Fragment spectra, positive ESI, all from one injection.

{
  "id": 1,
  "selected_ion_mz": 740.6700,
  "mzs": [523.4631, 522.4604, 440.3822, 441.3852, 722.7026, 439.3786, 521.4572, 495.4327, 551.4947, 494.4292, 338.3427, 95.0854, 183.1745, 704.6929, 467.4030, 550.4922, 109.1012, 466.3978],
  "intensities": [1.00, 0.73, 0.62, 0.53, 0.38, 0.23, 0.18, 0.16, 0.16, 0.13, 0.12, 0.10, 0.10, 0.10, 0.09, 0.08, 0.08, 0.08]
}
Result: Small ions: 109.1012 C8H13+, 95.0854 C7H11+. tR 26.1 min.

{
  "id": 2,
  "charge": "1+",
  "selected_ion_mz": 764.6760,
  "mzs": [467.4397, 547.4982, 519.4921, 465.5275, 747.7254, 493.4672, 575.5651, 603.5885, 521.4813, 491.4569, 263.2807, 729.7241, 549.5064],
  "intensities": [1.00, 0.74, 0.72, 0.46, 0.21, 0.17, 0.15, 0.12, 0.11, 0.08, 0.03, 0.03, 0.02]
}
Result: Composition C47H90NO6+; not identified further. A better scan would help confirm this. Some main peaks are unassigned, so the spectrum may be mixed. tR 26.1 min.

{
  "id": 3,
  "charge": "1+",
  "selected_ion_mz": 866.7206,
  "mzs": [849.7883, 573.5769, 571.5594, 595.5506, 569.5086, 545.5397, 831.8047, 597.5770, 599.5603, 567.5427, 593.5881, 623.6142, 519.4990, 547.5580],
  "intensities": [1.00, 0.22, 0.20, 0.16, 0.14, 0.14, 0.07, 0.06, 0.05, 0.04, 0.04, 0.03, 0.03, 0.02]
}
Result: Best ion formula, uncertain: C55H96NO6+. Some main peaks are unassigned, so the spectrum may be mixed. tR 26.1 min.

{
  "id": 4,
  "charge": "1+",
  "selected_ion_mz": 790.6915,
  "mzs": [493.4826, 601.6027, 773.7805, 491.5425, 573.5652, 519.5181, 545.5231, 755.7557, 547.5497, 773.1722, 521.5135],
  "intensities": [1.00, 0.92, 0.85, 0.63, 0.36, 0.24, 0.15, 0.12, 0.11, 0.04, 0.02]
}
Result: Best ion formula, uncertain: C49H92NO6+. A better scan would help confirm this. tR 26.1 min.

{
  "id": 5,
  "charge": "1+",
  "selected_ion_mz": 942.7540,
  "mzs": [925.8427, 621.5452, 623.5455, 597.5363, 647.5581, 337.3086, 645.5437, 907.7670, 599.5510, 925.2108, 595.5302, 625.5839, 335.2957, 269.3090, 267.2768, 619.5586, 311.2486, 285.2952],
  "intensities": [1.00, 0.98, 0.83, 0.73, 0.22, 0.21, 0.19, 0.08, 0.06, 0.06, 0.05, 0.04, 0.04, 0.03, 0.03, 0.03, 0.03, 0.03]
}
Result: Best ion formula, uncertain: C61H100NO6+. Confidence 0.77. tR 26.2 min.
Assigned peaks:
m/z 645.5437 C41H73O5+
m/z 623.5455 C45H69N+•
m/z 621.5452 C39H73O5+
m/z 595.5302 C37H71O5+
m/z 337.3086 C22H41O2+

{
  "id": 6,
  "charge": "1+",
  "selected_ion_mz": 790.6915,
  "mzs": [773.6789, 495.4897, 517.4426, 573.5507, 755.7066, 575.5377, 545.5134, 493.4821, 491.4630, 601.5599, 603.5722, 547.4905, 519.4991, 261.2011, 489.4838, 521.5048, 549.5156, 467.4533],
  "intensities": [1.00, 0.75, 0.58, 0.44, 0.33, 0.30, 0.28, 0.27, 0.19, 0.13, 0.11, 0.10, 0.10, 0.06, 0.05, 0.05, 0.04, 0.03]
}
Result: Best ion formula, uncertain: C49H92NO6+. A better scan would help confirm this. tR 26.3 min.

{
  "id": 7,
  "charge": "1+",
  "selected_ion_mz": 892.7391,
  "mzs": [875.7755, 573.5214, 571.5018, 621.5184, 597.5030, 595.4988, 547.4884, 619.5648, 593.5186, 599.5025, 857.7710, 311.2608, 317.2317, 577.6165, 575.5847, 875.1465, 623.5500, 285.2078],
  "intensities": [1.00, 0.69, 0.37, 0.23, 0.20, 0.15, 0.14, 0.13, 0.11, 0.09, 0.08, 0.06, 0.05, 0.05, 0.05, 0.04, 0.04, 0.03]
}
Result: Best ion formula, uncertain: C57H98NO6+. tR 26.3 min.

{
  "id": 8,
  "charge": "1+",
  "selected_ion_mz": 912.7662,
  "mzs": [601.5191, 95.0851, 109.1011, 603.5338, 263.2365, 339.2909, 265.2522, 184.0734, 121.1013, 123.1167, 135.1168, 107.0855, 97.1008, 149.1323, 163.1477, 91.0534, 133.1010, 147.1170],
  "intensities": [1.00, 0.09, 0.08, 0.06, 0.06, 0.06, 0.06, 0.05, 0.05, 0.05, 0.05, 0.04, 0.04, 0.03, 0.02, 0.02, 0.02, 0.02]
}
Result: Best ion formula, uncertain: C57H102NO7+. tR 26.4 min.
Assigned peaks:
m/z 603.5338 C39H71O4+
m/z 601.5191 C39H69O4+
m/z 339.2909 C21H39O3+
m/z 265.2522 C18H33O+
m/z 263.2365 C18H31O+
m/z 135.1168 C10H15+
m/z 123.1167 C9H15+
m/z 121.1013 C9H13+
m/z 109.1011 C8H13+
m/z 95.0851 C7H11+

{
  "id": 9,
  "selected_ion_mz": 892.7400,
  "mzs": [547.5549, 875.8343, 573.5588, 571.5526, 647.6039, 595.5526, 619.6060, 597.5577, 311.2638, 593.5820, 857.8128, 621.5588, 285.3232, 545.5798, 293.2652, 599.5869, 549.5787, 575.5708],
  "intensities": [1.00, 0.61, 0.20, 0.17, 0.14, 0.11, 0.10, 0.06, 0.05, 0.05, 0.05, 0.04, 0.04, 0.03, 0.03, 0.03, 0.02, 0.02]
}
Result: Composition C57H98NO6+; not identified further. A better scan would help confirm this. tR 26.5 min.

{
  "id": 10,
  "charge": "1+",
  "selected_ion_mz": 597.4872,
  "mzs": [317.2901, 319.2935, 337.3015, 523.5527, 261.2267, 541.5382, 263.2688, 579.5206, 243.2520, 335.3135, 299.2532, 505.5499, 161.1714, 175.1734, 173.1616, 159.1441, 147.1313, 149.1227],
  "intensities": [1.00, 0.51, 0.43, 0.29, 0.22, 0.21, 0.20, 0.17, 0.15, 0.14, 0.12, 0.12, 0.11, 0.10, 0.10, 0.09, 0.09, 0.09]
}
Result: Best ion formula, uncertain: C39H65O4+. A better scan would help confirm this. tR 26.5 min.

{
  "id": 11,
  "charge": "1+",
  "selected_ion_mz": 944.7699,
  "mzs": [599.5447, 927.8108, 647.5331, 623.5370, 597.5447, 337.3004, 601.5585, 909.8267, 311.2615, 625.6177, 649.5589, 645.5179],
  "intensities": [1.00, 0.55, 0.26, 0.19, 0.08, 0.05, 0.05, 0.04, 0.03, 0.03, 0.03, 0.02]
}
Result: Best ion formula, uncertain: C61H102NO6+. Confidence 0.70. tR 26.6 min.
Assigned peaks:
m/z 623.5370 C42H71O3+
m/z 599.5447 C43H69N+•
m/z 597.5447 C37H73O5+

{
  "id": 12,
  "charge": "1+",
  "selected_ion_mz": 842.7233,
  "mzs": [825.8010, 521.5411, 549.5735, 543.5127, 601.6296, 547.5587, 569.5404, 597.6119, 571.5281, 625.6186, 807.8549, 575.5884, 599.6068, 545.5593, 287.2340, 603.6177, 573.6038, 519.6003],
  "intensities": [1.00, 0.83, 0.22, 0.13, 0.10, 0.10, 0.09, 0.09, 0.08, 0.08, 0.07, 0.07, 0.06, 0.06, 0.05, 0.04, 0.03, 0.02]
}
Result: Best ion formula, uncertain: C53H96NO6+. tR 26.6 min.

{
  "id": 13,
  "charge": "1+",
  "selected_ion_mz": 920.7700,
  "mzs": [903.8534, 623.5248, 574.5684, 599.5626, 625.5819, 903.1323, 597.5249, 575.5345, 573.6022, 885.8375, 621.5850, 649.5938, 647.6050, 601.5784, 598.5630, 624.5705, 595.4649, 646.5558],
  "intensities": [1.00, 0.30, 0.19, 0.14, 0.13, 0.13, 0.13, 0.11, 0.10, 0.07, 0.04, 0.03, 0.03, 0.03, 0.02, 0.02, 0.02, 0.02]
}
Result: Best ion formula, uncertain: C59H102NO6+. Some main peaks are unassigned, so the spectrum may be mixed. tR 26.6 min.

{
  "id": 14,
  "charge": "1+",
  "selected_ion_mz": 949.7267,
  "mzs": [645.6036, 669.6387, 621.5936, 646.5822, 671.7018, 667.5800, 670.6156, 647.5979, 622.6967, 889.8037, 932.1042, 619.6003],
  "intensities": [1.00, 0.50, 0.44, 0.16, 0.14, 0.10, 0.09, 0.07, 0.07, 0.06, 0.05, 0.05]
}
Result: Best ion formula, uncertain: C61H98NaO6+. tR 26.6 min.
Assigned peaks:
m/z 669.6387 C42H85O5+
m/z 645.6036 C39H81O6+
m/z 621.5936 C42H78NaO+

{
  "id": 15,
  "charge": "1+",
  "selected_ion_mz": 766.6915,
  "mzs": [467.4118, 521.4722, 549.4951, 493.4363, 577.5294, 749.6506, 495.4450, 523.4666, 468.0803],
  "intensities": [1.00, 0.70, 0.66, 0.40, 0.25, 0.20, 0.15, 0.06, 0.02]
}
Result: Ion C47H92NO6+, likely [M+NH4]+ of C47H88O6; structure open. tR 26.7 min.

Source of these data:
MS platform: LTQ Velos ETD
Run type: pooled QC
Method: LC-MS/MS lipidomics positive mode
Dataset: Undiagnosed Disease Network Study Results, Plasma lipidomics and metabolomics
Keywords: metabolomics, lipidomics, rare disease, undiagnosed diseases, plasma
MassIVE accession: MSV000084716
